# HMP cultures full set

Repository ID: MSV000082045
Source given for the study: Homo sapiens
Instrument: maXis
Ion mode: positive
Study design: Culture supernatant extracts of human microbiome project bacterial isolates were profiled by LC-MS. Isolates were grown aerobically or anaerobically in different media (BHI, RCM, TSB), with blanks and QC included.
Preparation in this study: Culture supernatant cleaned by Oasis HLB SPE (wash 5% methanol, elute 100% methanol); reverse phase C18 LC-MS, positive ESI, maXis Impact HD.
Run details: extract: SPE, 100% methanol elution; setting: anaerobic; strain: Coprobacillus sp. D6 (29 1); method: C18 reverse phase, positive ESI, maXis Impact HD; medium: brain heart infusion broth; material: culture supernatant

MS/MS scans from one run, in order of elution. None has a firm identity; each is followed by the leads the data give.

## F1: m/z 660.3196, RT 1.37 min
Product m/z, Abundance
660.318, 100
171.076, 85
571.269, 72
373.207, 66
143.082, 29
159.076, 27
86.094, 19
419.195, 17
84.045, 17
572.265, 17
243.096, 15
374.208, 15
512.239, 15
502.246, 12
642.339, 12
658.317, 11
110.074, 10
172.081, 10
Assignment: Main product ions: 571.269 C36H35N4O3+, 171.076 C7H11N2O3+, 159.076 C6H11N2O3+, 143.082 C6H11N2O2+. Best ion formula, uncertain: C39H42N5O5+. Estimated probability 0.58.
Ranked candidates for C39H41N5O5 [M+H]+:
  CNC(C)C(=O)NC1C(=O)N(Cc2c(OC)ccc3ccccc23)c2ccc(C#N)cc2N(C(=O)c2ccc(C(=O)C(C)(C)C)cc2)C1C 31%
  none of these 69%

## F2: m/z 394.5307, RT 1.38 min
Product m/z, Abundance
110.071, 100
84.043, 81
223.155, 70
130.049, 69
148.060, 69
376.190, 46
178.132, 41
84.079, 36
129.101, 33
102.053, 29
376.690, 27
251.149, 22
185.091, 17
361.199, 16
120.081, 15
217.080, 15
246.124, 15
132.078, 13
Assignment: No confident match or formula.

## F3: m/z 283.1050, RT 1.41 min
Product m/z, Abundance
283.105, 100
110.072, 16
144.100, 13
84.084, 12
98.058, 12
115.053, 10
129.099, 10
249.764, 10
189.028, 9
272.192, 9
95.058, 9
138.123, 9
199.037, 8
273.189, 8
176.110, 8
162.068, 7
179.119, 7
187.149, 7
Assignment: Ion formula C14H16N2NaO3+; adduct and structure open. This ion alone may not settle the call.

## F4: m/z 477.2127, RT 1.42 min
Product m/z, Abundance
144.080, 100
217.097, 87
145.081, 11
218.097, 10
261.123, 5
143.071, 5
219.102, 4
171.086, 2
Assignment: Assigned ions: 218.097 C16H12N+, 217.097 C12H13N2O2+, 144.080 C10H10N+. Best ion formula, uncertain: C26H29N4O5+. Estimated probability 0.67.

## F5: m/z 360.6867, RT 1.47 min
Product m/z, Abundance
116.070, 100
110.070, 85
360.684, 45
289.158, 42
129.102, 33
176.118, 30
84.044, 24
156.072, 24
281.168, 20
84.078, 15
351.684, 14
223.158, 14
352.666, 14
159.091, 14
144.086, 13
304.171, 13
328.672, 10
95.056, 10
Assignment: Small ions: 116.070 C5H10NO2+, 84.044 C4H6NO+. Possible markers: 84.044 (glutamate or glutamine fragment).

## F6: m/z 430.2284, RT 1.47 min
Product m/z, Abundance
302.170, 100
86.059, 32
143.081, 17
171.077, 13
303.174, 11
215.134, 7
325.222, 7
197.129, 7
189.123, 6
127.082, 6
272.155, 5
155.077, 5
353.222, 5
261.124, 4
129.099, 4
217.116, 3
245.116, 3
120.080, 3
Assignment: C18H32N5O7+; most likely C18H31N5O7 as [M+H]+. No structure assigned. A better scan would help confirm this. Estimated probability 0.88.

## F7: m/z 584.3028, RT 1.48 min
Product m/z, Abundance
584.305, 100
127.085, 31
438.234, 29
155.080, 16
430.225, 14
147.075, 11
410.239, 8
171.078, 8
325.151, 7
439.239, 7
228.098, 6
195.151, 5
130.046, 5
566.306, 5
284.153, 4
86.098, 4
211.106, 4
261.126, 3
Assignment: C25H42N7O9+; most likely C25H41N7O9 as [M+H]+. No structure assigned. A better scan would help confirm this. Estimated probability 0.75.

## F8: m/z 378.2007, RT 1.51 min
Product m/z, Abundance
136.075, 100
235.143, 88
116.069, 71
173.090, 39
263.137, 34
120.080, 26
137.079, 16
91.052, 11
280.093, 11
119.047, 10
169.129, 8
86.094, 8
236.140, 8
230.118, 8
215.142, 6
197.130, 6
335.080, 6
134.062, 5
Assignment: Main product ions: 280.093 C12H14N3O5+, 263.137 C14H19N2O3+, 236.140 C12H18N3O2+, 235.143 C13H19N2O2+, 173.090 C7H13N2O3+, 136.075 C8H10NO+. [M+H]+ of C19H27N3O5; a weak lead is Tyr-Val-Pro, CC(C)C(NC(=O)C(N)Cc1ccc(O)cc1)C(=O)N1CCCC1C(=O)O or something close to it. Likely class: Carboxylic acids and derivatives. Estimated probability 0.66.
Ranked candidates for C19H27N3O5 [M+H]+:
  Tyr-Val-Pro, CC(C)C(NC(=O)C(N)Cc1ccc(O)cc1)C(=O)N1CCCC1C(=O)O 66%
  Val-Tyr-Pro, CC(C)C(N)C(=O)NC(Cc1ccc(O)cc1)C(=O)N1CCCC1C(=O)O 12%
  none of these 22%

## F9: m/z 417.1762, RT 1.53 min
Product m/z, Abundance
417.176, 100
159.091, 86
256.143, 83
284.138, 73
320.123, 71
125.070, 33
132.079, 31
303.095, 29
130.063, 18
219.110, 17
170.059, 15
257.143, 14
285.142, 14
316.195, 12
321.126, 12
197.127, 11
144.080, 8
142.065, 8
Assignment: Fragments: 256.143 C15H18N3O+, 159.091 C10H11N2+. [M+H]+ of C20H24N4O6; probably O=C(O)CC(NC(=O)C(Cc1c[nH]c2ccccc12)NC(=O)C1CCCN1)C(=O)O or a near isomer. Estimated probability 0.75.
Ranked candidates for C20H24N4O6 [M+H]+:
  O=C(O)CC(NC(=O)C(Cc1c[nH]c2ccccc12)NC(=O)C1CCCN1)C(=O)O 75%
  none of these 25%

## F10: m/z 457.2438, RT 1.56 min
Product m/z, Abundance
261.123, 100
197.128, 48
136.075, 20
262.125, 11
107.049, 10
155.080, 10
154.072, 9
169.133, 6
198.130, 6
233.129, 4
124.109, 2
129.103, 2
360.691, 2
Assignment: Fragments: 261.123 C14H17N2O3+, 197.128 C10H17N2O2+, 136.075 C8H10NO+, 107.049 C7H7O+. [M+H]+ of C24H32N4O5; a weak lead is Mabetailiamide, CC(C)C1NC(=O)C2CCCN2C(=O)C(Cc2ccc(O)cc2)NC(=O)C2CCCN2C1=O or something close to it. Likely class: Carboxylic acids and derivatives. Estimated probability 0.59.
Ranked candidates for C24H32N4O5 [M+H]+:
  Mabetailiamide, CC(C)C1NC(=O)C2CCCN2C(=O)C(Cc2ccc(O)cc2)NC(=O)C2CCCN2C1=O 59%
  none of these 41%

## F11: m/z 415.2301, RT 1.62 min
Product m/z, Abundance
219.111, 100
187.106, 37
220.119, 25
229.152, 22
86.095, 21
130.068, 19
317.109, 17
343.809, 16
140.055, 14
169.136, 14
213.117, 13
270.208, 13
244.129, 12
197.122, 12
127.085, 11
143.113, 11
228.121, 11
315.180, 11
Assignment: Best ion formula, uncertain: C20H32N4NaO4+. This ion alone may not settle the call. Estimated probability 0.77.

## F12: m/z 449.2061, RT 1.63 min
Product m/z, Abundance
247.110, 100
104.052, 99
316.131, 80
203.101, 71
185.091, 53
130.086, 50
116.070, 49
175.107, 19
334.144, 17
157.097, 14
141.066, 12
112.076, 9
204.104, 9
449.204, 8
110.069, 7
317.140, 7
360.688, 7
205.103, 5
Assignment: Fragments: 316.131 C13H22N3O4S+, 247.110 C10H19N2O3S+, 104.052 C4H10NS+. [M+H]+ of C18H32N4O7S; probably CSCCC(NC(=O)C(NC(=O)C(N)C(C)O)C(C)O)C(=O)N1CCCC1C(=O)O or a near isomer. Likely class: Carboxylic acids and derivatives. Estimated probability 0.77.
Ranked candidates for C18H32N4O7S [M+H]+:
  CSCCC(NC(=O)C(NC(=O)C(N)C(C)O)C(C)O)C(=O)N1CCCC1C(=O)O 77%
  none of these 23%

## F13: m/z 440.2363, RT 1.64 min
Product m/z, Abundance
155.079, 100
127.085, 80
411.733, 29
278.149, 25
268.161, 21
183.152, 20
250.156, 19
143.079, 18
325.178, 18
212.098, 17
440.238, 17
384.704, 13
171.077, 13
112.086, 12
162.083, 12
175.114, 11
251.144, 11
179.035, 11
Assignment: Not annotated.

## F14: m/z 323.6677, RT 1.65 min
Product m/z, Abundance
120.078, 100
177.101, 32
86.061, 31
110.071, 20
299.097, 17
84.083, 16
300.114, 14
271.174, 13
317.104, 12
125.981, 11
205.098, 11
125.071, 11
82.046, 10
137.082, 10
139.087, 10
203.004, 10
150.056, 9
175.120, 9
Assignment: Small ions: 86.061 C4H8NO+.

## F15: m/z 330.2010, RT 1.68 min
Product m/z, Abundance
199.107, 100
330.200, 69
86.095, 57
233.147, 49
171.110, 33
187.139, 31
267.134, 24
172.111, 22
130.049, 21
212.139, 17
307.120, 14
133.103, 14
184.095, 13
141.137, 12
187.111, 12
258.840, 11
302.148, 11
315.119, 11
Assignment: Peaks explained: 267.134 C13H19N2O4+, 233.147 C10H21N2O4+, 199.107 C9H15N2O3+, 172.111 C12H14N+, 130.049 C5H8NO3+, 86.095 C5H12N+. Best ion formula, uncertain: C15H28N3O5+. Estimated probability 0.58.
